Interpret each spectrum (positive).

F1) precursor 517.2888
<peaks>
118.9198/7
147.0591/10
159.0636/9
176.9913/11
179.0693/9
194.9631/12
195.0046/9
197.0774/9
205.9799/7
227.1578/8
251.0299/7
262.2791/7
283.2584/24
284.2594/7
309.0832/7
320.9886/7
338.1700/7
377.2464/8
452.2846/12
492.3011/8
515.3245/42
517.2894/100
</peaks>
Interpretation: Ion formula C24H47NaO8P+; adduct and structure open. This ion alone may not settle the call. RT 316 s.

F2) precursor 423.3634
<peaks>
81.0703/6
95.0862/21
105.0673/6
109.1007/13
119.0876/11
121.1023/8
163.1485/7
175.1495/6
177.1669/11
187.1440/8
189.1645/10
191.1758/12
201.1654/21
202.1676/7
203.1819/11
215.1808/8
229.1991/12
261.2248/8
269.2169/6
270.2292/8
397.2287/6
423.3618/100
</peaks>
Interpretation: Tentative composition C30H47O+. RT 459 s.

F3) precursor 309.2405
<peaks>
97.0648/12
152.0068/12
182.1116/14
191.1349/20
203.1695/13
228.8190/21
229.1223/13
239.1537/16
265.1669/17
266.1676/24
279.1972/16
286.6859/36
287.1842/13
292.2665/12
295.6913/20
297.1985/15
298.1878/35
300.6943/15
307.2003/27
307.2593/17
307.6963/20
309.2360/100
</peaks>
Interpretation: By mass alone: 97.0648 C6H9O+. Formula: undetermined. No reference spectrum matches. RT 355 s.

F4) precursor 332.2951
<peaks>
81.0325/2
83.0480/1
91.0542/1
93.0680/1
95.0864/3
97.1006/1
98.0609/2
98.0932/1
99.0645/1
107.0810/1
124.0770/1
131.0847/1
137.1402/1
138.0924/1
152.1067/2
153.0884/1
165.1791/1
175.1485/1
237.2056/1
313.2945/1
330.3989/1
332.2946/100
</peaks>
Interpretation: Tentative composition C22H38NO+. RT 428 s.

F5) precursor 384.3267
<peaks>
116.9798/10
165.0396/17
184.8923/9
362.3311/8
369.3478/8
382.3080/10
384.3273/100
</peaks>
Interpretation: Tentative composition C26H42NO+. This ion alone may not settle the call. RT 462 s.

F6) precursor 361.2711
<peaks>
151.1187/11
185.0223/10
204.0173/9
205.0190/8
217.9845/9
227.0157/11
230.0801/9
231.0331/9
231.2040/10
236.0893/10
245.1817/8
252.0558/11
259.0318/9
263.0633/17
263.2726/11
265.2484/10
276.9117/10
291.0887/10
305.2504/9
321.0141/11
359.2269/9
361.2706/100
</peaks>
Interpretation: Ion formula C21H38NaO3+; adduct and structure open. This ion alone may not settle the call. RT 387 s.

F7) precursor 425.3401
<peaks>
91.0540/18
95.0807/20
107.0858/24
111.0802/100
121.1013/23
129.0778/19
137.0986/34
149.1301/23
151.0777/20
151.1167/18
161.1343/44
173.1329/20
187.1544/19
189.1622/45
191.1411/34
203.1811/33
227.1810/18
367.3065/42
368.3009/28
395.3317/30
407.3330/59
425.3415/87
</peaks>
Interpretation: Tentative composition C29H45O2+. RT 326 s.

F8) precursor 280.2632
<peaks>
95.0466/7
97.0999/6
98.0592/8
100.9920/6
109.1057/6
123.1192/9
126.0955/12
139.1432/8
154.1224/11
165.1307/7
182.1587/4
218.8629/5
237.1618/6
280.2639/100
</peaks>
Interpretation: Ion C18H34NO+, likely [M+H]+ of C18H33NO; structure open. RT 371 s.

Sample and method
Organism or sample type: Homo sapiens
MS platform: maXis
Sample metadata: material: feces; clinical group: healthy; method: reverse phase C18, ESI positive, maXis II; extract: methanol-water (1:1)
Title: twin study
